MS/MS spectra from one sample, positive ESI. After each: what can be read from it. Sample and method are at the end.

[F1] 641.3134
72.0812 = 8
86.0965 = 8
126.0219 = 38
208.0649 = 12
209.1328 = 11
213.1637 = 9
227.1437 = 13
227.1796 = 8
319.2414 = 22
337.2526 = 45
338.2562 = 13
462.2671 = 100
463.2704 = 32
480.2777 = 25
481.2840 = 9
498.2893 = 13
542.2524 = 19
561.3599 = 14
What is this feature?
Losses from the precursor: SO3 to 561.3599. By mass alone: 86.0965 C5H12N+, 72.0812 C4H10N+. tR 3.1 min.

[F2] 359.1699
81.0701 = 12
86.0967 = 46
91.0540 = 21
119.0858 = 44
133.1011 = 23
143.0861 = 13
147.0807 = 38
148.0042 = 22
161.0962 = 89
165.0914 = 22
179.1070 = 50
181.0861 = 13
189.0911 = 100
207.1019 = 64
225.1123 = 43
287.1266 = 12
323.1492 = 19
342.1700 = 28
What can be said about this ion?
Ranked ion formulas (unconfirmed): C18H23N4O4+ 0.08. Losses from the precursor: 2 H2O to 323.1492, C6H12O6 to 179.1070. By mass alone: 143.0861 C11H11+, 133.1011 C10H13+, 119.0858 C9H11+, 91.0540 C7H7+, 86.0967 C5H12N+, 81.0701 C6H9+. tR 3.0 min.

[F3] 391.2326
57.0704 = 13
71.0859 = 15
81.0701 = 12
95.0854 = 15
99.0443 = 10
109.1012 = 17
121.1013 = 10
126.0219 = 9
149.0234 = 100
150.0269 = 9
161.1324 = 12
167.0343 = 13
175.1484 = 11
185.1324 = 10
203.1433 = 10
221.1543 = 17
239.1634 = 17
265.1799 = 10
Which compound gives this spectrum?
Ion C19H35O8+, likely [M+H]+ of C19H34O8; structure open. tR 3.1 min.
Peaks:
  57.0704: C4H9+
  71.0859: C5H11+
  81.0701: C6H9+
  95.0854: C7H11+
  99.0443: C5H7O2+
  109.1012: C8H13+
  121.1013: C9H13+
  149.0234: C8H5O3+
  161.1324: C12H17+
  167.0343: C8H7O4+
  175.1484: C13H19+
  185.1324: C14H17+
  203.1433: C14H19O+ loss of C5H16O7
  239.1634: C14H23O3+ loss of C5H12O5
  265.1799: C16H25O3+ loss of C3H10O5

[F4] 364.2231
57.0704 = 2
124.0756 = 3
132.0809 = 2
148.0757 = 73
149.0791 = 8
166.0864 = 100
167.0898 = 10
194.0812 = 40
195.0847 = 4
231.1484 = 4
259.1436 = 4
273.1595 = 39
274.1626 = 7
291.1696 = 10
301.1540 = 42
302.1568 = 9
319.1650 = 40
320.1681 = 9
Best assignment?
Ranked ion formulas (unconfirmed): C19H30N3O4+ 0.44. Losses from the precursor: C2H7N to 319.1650, C3H9NO2 to 273.1595. tR 3.1 min.

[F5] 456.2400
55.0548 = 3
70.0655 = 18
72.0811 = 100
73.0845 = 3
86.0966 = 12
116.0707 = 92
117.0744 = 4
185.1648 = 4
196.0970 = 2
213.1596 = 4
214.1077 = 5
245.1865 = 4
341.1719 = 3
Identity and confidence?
By mass alone: 116.0707 C5H10NO2+, 86.0966 C5H12N+, 72.0811 C4H10N+, 70.0655 C4H8N+. tR 3.1 min.

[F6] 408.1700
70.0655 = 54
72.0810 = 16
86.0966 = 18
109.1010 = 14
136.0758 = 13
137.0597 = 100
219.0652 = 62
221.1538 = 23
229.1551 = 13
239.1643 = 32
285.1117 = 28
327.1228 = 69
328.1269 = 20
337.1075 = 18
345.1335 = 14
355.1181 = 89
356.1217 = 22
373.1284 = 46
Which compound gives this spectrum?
By mass alone: 109.1010 C8H13+, 86.0966 C5H12N+, 72.0810 C4H10N+, 70.0655 C4H8N+. tR 3.0 min.

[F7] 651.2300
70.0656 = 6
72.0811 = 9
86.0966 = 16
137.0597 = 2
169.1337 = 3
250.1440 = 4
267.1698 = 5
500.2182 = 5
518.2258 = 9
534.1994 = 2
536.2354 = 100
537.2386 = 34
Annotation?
By mass alone: 86.0966 C5H12N+, 72.0811 C4H10N+, 70.0656 C4H8N+. tR 3.1 min.

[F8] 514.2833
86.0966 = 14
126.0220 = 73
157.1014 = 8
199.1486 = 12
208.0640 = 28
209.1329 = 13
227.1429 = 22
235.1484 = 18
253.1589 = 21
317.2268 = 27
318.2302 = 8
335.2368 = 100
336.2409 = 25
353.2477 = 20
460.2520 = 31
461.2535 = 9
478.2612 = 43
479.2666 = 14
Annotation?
Tentatively 7-oxo-taurodeoxycholate, CC(CCC(=O)NCCS(=O)(=O)O)C1CCC2C3C(=O)CC4CC(O)CCC4(C)C3CC(O)C12C (C26H43NO7S, [M+H]+). Likely class: Steroids and steroid derivatives. tR 3.0 min.
Ranked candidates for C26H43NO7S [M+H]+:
  0.54 7-oxo-taurodeoxycholate, CC(CCC(=O)NCCS(=O)(=O)O)C1CCC2C3C(=O)CC4CC(O)CCC4(C)C3CC(O)C12C
  0.46 not listed
Peaks:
  86.0966: C5H12N+
  126.0220: C2H8NO3S+
  157.1014: C12H13+
  199.1486: C15H19+
  208.0640: C7H14NO4S+
  209.1329: C16H17+
  227.1429: C16H19O+
  235.1484: C18H19+
  253.1589: C18H21O+
  317.2268: C24H29+ loss of C2H15NO7S
  335.2368: C24H31O+ loss of C2H13NO6S
  353.2477: C24H33O2+ loss of C2H11NO5S
  460.2520: C26H38NO4S+ loss of 3 H2O
  478.2612: C26H40NO5S+ loss of 2 H2O

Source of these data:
Organism: Mus musculus
MS platform: Q Exactive
Preparation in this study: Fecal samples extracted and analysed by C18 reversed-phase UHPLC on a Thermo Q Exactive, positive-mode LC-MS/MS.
Sample metadata: latitude and longitude as deposited: 42.06 N, 87.67 W; time: before sleep disruption; material: feces; treatment: control (no sleep disruption); medium: high-fat diet; method: C18 RP UHPLC, Q Exactive, positive mode; strain: C57BL/6N
Project: ONR MouseStudy
Repository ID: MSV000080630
